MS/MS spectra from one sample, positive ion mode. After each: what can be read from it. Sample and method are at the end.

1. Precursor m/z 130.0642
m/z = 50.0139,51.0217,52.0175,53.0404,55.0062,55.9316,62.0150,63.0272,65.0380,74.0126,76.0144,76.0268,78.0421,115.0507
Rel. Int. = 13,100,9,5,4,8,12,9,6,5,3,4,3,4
The ion is C9H8N+. A better scan would help confirm this. tR 0.9 min.
Peak assignments: 65.0380 = C5H5+ loss of C4H3N; 52.0175 = C3H2N+ loss of C6H6; 51.0217 = C4H3+ loss of C5H5N

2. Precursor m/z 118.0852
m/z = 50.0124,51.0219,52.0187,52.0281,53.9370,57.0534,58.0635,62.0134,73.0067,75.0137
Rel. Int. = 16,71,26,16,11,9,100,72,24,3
Ion formula probably C5H12NO2+. tR 0.9 min.
Peak assignments: 58.0635 = C3H8N+ loss of C2H4O2; 52.0187 = C3H2N+ loss of C2H10O2; 51.0219 = C4H3+ loss of CH9NO2

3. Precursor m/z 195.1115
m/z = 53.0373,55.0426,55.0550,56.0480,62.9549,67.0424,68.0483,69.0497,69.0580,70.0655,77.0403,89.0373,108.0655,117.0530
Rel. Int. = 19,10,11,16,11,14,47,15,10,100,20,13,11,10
Tentatively O=C1C2CCCN2C(=O)C2CCCN12 or a related isomer (C10H14N2O2, [M+H]+). A better scan would help confirm this. tR 0.9 min.
Peak assignments: 89.0373 = C7H5+ loss of C3H10N2O2; 70.0655 = C4H8N+ loss of C6H7NO2; 68.0483 = C4H6N+ loss of C6H9NO2; 56.0480 = C3H6N+ loss of C7H9NO2; 55.0550 = C4H7+ loss of C6H8N2O2; 53.0373 = C4H5+ loss of C6H10N2O2
Chance of each structure for C10H14N2O2 [M+H]+: O=C1C2CCCN2C(=O)C2CCCN12 (57%); C=CCC1NC(=O)C2CCCN2C1=O (4%); other (39%)

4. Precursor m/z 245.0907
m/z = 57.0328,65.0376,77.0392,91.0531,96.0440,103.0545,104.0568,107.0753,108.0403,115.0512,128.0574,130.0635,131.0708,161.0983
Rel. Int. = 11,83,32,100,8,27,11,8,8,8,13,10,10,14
Ion formula probably C13H13N2O3+. tR 0.9 min.
Peak assignments: 130.0635 = C9H8N+ loss of C4H5NO3; 115.0512 = C4H7N2O2+ loss of C9H6O; 103.0545 = C8H7+ loss of C5H6N2O3; 96.0440 = C5H6NO+ loss of C8H7NO2; 91.0531 = C7H7+ loss of C6H6N2O3; 77.0392 = C6H5+ loss of C7H8N2O3; 65.0376 = C5H5+ loss of C8H8N2O3; 57.0328 = C3H5O+ loss of C10H8N2O2

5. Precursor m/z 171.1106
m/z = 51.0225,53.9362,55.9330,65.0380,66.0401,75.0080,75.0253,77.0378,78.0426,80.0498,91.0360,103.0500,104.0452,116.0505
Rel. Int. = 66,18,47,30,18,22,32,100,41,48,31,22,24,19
C8H15N2O2+; most likely C8H14N2O2 as [M+H]+. No structure assigned. A better scan would help confirm this. tR 1.0 min.
Peak assignments: 103.0500 = C3H7N2O2+ loss of C5H8; 80.0498 = C5H6N+ loss of C3H9NO2; 77.0378 = C6H5+ loss of C2H10N2O2; 65.0380 = C5H5+ loss of C3H10N2O2; 51.0225 = C4H3+ loss of C4H12N2O2

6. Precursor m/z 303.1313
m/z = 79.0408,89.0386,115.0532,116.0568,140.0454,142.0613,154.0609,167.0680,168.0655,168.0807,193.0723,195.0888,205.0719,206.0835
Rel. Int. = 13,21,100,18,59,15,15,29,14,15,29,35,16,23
Fragments with one fitting formula: 89.0386 C7H5+. Tentative formulas, best first: C16H19N2O4+ (score 0.24, explains 93%). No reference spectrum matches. tR 1.0 min.

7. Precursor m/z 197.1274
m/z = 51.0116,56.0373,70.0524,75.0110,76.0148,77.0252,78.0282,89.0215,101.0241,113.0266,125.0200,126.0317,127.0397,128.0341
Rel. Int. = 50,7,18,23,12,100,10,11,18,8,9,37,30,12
Ion formula probably C10H17N2O2+. tR 1.1 min.

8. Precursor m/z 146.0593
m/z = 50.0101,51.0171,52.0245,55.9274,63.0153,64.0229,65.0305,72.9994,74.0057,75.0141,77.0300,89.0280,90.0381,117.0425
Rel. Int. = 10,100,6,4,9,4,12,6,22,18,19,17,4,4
The ion is C9H8NO+. Much of the strong signal is not assigned to this ion. tR 1.1 min.

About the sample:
Source: Antarctic bacteria
Acquired on: Agilent QTOF
Preparation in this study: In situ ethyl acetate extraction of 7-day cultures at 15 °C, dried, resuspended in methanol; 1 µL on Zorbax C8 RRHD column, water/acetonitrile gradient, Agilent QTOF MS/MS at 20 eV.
This injection: medium: IMA
Title: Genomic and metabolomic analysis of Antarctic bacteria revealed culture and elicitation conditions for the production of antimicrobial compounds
